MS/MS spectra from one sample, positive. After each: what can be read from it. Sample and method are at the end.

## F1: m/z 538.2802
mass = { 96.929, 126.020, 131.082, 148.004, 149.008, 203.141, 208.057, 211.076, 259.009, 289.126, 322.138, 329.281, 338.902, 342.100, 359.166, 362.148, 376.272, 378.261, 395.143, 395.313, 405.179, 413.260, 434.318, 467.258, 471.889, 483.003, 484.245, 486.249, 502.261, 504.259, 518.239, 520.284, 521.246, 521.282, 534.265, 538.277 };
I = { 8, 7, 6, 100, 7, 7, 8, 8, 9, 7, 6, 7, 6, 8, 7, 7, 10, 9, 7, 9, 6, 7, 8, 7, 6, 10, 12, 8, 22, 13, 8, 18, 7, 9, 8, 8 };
label = ["", "", "", "C2H7NNaO3S+", "", "C12H20NaO+", "C8H11NNaO4+", "", "", "", "", "C21H38NaO+", "", "C15H20NO6S+", "C19H28NaO3S+", "", "", "C20H37NNaO4+", "", "", "", "", "", "", "", "", "", "C22H41NNaO7S+", "", "", "", "", "", "", "", "C26H45NNaO7S+ precursor"]
Result: Tentatively Taurocholic acid, CC(CCC(=O)NCCS(=O)(=O)O)C1CCC2C3C(O)CC4CC(O)CCC4(C)C3CC(O)C12C or a related isomer (C26H45NO7S, [M+Na]+). Class: Steroids and steroid derivatives. tR 256 s.

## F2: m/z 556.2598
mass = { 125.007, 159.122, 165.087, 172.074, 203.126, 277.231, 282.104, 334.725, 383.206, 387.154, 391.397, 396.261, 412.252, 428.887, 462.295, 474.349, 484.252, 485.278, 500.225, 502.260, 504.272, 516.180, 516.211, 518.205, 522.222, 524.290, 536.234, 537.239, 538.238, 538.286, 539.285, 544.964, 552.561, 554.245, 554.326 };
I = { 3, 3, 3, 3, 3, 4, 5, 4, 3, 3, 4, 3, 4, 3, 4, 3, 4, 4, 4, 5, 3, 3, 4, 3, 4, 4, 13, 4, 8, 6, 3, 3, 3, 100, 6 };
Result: Ranked ion formulas (unconfirmed): C31H37F3N3OS+ (62% of fragment height). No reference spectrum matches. tR 284 s.

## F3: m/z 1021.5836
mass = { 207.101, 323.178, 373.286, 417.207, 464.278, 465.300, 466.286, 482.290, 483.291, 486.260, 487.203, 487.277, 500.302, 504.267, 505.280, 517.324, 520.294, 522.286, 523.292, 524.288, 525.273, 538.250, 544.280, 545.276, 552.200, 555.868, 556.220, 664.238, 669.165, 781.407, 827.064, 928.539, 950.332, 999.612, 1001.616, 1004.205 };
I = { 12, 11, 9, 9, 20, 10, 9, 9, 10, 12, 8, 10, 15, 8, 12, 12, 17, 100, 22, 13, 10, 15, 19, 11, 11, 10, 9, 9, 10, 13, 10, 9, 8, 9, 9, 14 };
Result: Ion formula C52H90N2NaO12S2+; adduct and structure open. A better scan would help confirm this. Much of the strong signal is not assigned to this ion. tR 310 s.

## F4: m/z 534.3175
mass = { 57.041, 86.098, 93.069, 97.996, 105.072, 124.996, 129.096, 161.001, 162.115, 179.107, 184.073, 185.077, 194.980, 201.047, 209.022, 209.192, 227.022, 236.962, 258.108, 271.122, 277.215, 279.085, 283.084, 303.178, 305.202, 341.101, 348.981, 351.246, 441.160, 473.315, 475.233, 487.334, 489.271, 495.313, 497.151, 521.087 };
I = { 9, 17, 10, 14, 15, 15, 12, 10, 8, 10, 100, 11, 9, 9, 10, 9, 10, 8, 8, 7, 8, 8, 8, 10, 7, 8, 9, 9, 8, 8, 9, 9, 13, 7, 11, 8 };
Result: Probably PC 18:2, C26H48NO8P, as [M+H]+. tR 341 s.

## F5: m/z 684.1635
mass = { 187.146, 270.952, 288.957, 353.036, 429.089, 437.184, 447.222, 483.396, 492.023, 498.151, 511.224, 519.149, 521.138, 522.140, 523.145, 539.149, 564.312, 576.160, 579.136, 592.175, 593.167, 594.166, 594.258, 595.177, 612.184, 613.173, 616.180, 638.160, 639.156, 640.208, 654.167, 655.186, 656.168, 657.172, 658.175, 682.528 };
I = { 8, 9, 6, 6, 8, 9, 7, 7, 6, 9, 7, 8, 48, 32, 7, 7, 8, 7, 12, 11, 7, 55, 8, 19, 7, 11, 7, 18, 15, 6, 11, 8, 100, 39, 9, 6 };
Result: Neutral losses: CO to 656.168, CH2O2 to 638.160. Formula: undetermined. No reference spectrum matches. tR 374 s.

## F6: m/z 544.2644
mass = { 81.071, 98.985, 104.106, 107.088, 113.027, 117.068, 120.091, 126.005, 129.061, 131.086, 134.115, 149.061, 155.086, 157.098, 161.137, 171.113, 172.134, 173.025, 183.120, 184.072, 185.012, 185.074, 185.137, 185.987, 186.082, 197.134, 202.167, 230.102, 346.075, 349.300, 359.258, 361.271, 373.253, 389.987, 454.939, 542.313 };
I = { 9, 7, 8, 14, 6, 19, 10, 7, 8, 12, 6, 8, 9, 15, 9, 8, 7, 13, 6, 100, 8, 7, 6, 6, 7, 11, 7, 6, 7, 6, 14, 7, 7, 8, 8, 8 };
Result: Fragments with one fitting formula: 172.134 C9H18NO2+, 155.086 C12H11+, 131.086 C10H11+, 104.106 C5H14NO+. Formula: undetermined. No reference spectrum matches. tR 375 s.

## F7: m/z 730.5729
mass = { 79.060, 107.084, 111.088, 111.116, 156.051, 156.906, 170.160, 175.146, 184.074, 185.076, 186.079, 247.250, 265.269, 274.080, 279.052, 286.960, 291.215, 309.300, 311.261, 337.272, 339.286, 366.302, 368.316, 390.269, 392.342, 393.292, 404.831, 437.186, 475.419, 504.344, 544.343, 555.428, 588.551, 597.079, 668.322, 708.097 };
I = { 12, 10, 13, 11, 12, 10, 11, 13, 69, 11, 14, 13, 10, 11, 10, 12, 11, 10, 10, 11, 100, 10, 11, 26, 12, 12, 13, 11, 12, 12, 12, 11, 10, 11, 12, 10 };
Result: Ion formula C41H81NO7P+; adduct and structure open. tR 421 s.

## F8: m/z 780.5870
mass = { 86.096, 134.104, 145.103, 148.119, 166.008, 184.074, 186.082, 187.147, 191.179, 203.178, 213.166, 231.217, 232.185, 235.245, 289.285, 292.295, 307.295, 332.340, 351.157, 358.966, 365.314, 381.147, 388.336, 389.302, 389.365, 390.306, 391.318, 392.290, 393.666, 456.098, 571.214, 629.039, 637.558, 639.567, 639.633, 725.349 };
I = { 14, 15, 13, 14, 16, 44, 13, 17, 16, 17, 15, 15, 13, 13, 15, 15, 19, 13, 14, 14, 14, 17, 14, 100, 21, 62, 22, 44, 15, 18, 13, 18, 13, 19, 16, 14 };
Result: Best ion formula, uncertain: C45H83NO7P+. tR 434 s.

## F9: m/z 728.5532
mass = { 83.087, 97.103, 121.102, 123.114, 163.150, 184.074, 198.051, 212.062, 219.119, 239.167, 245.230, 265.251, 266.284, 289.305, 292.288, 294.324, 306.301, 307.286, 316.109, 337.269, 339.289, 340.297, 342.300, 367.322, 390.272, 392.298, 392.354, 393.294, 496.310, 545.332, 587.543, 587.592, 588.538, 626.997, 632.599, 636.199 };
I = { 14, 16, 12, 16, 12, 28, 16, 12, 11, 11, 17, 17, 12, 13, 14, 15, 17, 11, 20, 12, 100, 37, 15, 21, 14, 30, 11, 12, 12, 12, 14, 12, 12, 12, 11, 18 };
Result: Best ion formula, uncertain: C41H79NO7P+. A better scan would help confirm this. tR 441 s.

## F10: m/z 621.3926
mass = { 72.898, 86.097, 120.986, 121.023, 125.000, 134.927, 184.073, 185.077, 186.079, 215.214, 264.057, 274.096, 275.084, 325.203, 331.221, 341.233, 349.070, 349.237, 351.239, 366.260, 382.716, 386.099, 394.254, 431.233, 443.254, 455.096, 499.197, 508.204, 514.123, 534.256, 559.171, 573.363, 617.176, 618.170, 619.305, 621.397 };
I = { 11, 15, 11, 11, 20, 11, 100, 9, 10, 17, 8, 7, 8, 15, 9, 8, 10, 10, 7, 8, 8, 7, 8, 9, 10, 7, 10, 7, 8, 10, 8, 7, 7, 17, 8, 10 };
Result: Best ion formula, uncertain: C31H59NO9P+. What was isolated is the M+1 isotope of that ion. tR 442 s.

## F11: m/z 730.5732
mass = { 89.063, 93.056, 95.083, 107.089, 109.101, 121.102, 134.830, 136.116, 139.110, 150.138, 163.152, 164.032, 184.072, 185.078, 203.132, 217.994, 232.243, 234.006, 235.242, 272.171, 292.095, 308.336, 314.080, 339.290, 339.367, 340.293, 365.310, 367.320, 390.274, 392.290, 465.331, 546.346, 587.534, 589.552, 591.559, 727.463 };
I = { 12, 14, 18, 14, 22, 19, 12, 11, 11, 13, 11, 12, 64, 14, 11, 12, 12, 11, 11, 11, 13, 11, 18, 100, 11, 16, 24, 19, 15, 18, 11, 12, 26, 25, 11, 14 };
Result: Ion formula C41H81NO7P+; adduct and structure open. tR 451 s.

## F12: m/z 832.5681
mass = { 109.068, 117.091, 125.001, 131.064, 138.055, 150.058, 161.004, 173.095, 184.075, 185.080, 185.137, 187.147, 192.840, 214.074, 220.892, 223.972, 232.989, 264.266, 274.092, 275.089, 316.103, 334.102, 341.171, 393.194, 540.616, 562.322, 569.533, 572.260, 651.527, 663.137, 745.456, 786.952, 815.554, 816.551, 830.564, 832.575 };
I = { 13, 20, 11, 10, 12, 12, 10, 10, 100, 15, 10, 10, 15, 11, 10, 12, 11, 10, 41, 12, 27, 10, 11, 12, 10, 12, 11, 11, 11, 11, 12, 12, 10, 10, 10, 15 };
label = ["", "C6H13O2+", "C2H6O4P+", "", "C7H8NO2+", "", "", "C12H13O+", "", "", "", "", "", "", "", "C5H5O8P+•", "", "", "C11H16NO7+", "C8H20O8P+", "C13H18NO8+", "", "C14H30O7P+", "C24H27NO4+•", "", "", "", "", "", "", "", "", "", "C44H81O11P+•", "", "C44H83NO11P+ precursor"]
Result: C44H83NO11P+; most likely C44H82NO11P as [M+H]+. No structure assigned. tR 453 s.
Possible structures for C44H82NO11P [M+H]+ (probability): p-isopgf2-pc, CCCCCCCCCCCCCCCC(=O)OCC(COP(=O)([O-])OCC[N+](C)(C)C)OC(=O)CCCC=CCC1C(O)CC(O)C1C=CC(O)CCCCC, p=0.20; none of these, p=0.80

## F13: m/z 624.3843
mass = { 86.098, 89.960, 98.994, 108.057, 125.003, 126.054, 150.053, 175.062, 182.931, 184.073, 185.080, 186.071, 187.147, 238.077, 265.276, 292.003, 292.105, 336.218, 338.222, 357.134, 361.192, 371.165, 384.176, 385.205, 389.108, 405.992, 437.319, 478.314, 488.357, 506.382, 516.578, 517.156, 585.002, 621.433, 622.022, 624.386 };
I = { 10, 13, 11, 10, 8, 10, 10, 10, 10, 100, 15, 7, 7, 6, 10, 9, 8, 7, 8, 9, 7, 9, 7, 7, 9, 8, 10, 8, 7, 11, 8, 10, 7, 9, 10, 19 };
label = ["", "", "C3HNO3+•", "", "", "", "", "C10H9NO2+•", "", "", "C9H13O4+", "", "", "", "", "", "", "C19H30NO4+", "", "", "", "", "C15H31NO8P+", "", "", "", "", "C27H44NO6+", "C26H50NO7+", "", "", "", "", "", "", "C30H59NO10P+ precursor"]
Result: Best ion formula, uncertain: C30H59NO10P+. A better scan would help confirm this. tR 458 s.

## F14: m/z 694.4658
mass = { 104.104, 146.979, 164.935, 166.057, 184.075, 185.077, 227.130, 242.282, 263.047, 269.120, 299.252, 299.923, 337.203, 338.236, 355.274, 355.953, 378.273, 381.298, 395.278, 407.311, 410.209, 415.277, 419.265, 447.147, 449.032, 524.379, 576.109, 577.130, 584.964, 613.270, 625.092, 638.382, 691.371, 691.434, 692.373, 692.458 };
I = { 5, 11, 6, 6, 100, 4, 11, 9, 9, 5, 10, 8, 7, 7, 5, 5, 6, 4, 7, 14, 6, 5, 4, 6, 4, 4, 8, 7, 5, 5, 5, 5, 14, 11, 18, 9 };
label = ["", "C3HNO6+•", "", "", "", "", "C15H17NO+•", "", "C13H12O4P+", "", "", "", "", "", "", "", "", "C23H41O4+", "C23H39O5+", "", "", "", "", "", "", "", "", "", "", "", "", "", "", "", "", ""]
Result: Best ion formula, uncertain: C35H69NO10P+. tR 487 s.
Possible structures for C35H69NO10P [M]+ (probability): CCCCCCCCCCCC(=O)OC1C(COP(=O)(O)OCC[N+](C)(C)C)OC(OC)C1OC(=O)CCCCCCCCCCC, p=0.14; none of these, p=0.86

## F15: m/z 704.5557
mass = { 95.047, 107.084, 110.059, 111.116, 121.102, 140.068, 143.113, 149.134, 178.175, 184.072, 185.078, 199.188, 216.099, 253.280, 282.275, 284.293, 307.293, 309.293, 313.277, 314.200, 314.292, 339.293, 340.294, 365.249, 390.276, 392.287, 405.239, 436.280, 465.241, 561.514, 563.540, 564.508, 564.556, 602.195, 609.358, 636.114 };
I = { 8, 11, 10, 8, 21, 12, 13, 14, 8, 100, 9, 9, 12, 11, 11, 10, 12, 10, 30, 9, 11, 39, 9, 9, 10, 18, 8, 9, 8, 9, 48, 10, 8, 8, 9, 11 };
label = ["", "", "", "C8H15+", "C9H13+", "", "", "", "", "", "", "", "C6H19NO5P+", "", "", "", "", "", "C22H35N+•", "", "", "C24H37N+•", "", "C25H33O2+", "C20H41NO4P+", "", "C20H38O6P+", "C21H43NO6P+", "", "", "C37H71O3+", "", "", "", "", ""]
Result: Best ion formula, uncertain: C39H79NO7P+. Class: Glycerophospholipids. tR 494 s.

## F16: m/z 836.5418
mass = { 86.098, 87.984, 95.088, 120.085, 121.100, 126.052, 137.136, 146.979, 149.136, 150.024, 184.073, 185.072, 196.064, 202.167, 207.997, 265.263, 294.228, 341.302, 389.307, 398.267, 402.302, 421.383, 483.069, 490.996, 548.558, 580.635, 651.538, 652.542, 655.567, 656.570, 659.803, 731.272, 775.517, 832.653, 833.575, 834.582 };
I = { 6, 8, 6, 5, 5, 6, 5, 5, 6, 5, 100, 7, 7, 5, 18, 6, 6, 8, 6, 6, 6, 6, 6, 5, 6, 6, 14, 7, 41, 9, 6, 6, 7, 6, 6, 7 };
label = ["", "", "", "", "", "", "", "", "", "", "", "", "", "", "", "", "C14H32NO5+", "", "", "", "C25H40NO3+", "C31H49+", "", "", "", "", "", "C39H75NO4P+", "C43H75O4+", "", "", "", "", "", "", ""]
Result: Probably PS 40:6, C46H78NO10P, as [M+H]+. tR 496 s.

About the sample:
Species: Mus musculus
MS platform: maXis
Study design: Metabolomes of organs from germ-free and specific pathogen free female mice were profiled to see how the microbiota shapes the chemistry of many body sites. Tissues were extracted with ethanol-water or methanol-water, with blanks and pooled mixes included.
Genotype: specific pathogen free
Sex: female
Extract: methanol-water (1:1)
Method: extraction methanol-water (1:1); C18 positive ESI
Health: healthy
Dataset: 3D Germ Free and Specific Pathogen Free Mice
